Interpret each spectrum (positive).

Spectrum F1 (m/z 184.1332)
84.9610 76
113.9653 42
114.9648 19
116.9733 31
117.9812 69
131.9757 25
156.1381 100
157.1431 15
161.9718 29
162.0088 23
Composition C10H18NO2+; not identified further. Some main peaks are unassigned, so the spectrum may be mixed. Retention time: 119 s.

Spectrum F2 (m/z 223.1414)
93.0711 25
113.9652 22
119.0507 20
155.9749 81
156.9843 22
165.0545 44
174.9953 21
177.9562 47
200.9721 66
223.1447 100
Composition C10H20N2NaO2+; not identified further. This ion alone may not settle the call. Some main peaks are unassigned, so the spectrum may be mixed. Retention time: 124 s.

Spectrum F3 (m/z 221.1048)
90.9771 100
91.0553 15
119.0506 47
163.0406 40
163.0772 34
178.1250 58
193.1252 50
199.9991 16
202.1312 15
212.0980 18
Composition C10H18KN2O+; not identified further. This ion alone may not settle the call. Some main peaks are unassigned, so the spectrum may be mixed. Retention time: 185 s.

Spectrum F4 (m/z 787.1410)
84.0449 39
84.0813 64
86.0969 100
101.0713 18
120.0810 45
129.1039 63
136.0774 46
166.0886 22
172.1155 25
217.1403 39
Fragments with one fitting formula: 129.1039 C6H13N2O+, 101.0713 C4H9N2O+, 86.0969 C5H12N+, 84.0813 C5H10N+, 84.0449 C4H6NO+. Often a marker: 86.0969 (leucine or isoleucine immonium), 84.0813 (lysine or pipecolate immonium), 84.0449 (glutamate or glutamine fragment); isomers are possible. Retention time: 238 s.

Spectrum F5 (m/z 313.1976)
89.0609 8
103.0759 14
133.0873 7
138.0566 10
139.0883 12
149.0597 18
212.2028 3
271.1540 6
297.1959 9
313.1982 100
Fragments with one fitting formula: 139.0883 C7H11N2O+, 89.0609 C4H9O2+. Often a marker: 89.0609 (polyethylene glycol unit); isomers are possible. Retention time: 238 s.

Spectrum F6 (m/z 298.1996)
123.0918 32
133.0649 40 C9H9O+
134.0683 13
136.1120 22 C9H14N+
165.0930 20 C10H13O2+
182.1176 29 C10H16NO2+
238.1799 42 C14H24NO2+ loss of C2H4O2
256.1905 100 C14H26NO3+ loss of C2H2O
257.1940 19
298.2014 27 C16H28NO4+ (precursor)
Tentative composition C16H28NO4+. Retention time: 273 s.

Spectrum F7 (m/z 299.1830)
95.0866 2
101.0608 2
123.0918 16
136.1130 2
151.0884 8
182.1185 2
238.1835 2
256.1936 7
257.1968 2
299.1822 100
Fragments with one fitting formula: 136.1130 C9H14N+, 95.0866 C7H11+. Retention time: 279 s.

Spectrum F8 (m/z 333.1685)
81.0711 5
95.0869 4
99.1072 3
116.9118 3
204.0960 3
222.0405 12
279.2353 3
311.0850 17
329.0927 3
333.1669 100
Tentative composition C17H26NaO5+. This ion alone may not settle the call. Retention time: 298 s.

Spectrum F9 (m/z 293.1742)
181.0493 28 C9H9O4+
191.1088 15 C12H15O2+
209.1168 47 C12H17O3+ loss of C5H8O
210.1238 7
219.1046 14 C13H15O3+ loss of C4H10O
237.1118 100 C13H17O4+ loss of C4H8
238.1189 13
275.1675 7 C17H23O3+ loss of H2O
276.1754 15
293.1783 30 C17H25O4+ (precursor)
Tentative composition C17H25O4+. Retention time: 303 s.

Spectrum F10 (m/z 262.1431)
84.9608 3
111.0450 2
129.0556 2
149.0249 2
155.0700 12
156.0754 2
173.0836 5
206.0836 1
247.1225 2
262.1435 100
Ranked ion formulas (unconfirmed): C15H20NO3+, score 0.65. The first would be C15H19NO3 as [M+H]+. Assuming C15H20NO3+: fragment formulas: 206.0836 C11H12NO3+, 155.0700 C8H11O3+, 149.0249 C8H5O3+, 129.0556 C6H9O3+, 111.0450 C6H7O2+. Retention time: 305 s.

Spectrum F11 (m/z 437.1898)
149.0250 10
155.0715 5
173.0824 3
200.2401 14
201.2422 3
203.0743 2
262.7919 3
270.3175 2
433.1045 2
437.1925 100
Tentative composition C24H30NaO6+. This scan alone may not settle the call. Retention time: 353 s.

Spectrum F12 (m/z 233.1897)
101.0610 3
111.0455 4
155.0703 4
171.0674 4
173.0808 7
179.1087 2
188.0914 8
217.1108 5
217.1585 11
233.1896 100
Tentative composition C16H25O+. This scan alone may not settle the call. Retention time: 381 s.

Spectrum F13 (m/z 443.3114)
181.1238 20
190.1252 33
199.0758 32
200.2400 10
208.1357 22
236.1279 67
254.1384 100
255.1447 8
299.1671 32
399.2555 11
No annotation. Retention time: 382 s.

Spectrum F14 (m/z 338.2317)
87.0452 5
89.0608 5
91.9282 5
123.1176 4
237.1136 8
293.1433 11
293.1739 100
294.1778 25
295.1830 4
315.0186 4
Mass differences fit C2H7N to 293.1739. Fragments with one fitting formula: 89.0608 C4H9O2+, 87.0452 C4H7O2+. Ranked ion formulas (unconfirmed): C19H32NO4+, score 0.32. Retention time: 383 s.

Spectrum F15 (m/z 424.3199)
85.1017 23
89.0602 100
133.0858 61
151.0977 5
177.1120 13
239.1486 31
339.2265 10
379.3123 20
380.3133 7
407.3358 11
Fragments with one fitting formula: 89.0602 C4H9O2+, 85.1017 C6H13+. Often a marker: 89.0602 (polyethylene glycol unit); isomers are possible. Retention time: 416 s.

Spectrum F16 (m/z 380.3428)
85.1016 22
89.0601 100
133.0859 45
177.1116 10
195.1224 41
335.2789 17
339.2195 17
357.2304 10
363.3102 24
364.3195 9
Fragments with one fitting formula: 89.0601 C4H9O2+, 85.1016 C6H13+. Often a marker: 89.0601 (polyethylene glycol unit); isomers are possible. Retention time: 420 s.

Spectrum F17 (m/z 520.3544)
87.0930 24
130.1605 27
251.0462 49 C12H12O4P+
283.2655 9
307.1096 48 C16H20O4P+
308.1150 12
363.1721 100 C20H28O4P+
364.1811 21
419.2339 46 C24H36O4P+
475.3029 10 C28H44O4P+ loss of C2H7N
Tentative composition C30H51NO4P+. Retention time: 492 s.

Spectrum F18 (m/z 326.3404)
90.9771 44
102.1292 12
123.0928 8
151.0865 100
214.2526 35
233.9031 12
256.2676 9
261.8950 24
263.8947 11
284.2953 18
Tentative composition C21H44NO+. Retention time: 548 s.

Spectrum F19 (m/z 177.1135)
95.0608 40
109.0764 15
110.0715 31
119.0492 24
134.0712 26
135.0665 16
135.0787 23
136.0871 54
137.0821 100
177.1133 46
Tentative composition C8H17O4+. Possibly formed in the source. Retention time: 560 s.

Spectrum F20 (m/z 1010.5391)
87.0455 5 C4H7O2+
89.0601 11 C4H9O2+
91.0588 6
95.0162 7
103.0757 100 C5H11O2+
104.0802 6
147.0491 7
147.1016 17 C7H15O3+
225.0464 5
299.0672 6
Tentative composition C44H84NO24+. Retention time: 578 s.

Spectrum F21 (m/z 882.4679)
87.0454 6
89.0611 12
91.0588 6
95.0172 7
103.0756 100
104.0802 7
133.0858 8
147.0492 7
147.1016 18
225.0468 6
Fragments with one fitting formula: 89.0611 C4H9O2+, 87.0454 C4H7O2+. Retention time: 584 s.

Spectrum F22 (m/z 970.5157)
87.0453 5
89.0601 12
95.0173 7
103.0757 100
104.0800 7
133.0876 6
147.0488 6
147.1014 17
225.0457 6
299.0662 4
Fragments with one fitting formula: 89.0601 C4H9O2+, 87.0453 C4H7O2+. Retention time: 584 s.

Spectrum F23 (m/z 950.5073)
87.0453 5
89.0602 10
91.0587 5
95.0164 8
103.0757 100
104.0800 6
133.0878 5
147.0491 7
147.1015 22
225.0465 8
Fragments with one fitting formula: 89.0602 C4H9O2+, 87.0453 C4H7O2+. Retention time: 594 s.

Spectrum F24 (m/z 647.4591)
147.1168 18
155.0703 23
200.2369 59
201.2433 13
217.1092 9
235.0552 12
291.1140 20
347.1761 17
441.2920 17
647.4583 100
Tentative composition C42H64O3P+. This scan alone may not settle the call. Retention time: 616 s.

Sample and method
Organism or sample type: Homo sapiens
MS platform: Q Exactive
Study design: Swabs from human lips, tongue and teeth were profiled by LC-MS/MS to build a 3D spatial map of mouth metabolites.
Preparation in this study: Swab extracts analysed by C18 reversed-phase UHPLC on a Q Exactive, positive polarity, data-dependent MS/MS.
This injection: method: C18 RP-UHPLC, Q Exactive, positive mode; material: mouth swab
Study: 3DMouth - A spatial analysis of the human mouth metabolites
